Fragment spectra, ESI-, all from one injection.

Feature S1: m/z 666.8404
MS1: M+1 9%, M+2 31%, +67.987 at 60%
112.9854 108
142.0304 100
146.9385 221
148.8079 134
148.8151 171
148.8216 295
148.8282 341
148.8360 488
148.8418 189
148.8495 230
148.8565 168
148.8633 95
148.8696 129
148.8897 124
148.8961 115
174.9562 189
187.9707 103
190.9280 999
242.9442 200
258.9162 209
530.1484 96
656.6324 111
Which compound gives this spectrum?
Likely inorganic or metal-containing ion. Observed at 0.4 min. Energy setting: 30.

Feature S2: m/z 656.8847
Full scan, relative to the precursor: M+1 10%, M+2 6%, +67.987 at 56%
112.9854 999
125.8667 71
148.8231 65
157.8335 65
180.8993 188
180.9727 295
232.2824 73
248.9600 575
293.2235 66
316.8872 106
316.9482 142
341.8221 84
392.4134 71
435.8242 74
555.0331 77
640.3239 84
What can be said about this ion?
Likely inorganic or metal-containing ion. Observed at 0.4 min. Energy setting: 30.

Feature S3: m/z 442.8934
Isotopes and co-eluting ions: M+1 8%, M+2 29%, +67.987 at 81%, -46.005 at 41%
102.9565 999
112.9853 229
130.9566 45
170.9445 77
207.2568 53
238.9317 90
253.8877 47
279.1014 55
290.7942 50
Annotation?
Likely inorganic or metal-containing ion. Observed at 0.4 min. Energy setting: 30.

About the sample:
Sample origin: Helicoverpa armigera
Instrument: Thermo Fusion Tribrid Orbitrap
Study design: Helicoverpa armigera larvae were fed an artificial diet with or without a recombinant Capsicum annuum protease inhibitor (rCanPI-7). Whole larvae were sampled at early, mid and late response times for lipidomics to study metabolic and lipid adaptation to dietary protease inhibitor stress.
Sample metadata: material: whole larvae; treatment: artificial diet with rCanPI-7 protease inhibitor; method: negative mode; medium: artificial diet; time: early response (0.5-6 h)
Project: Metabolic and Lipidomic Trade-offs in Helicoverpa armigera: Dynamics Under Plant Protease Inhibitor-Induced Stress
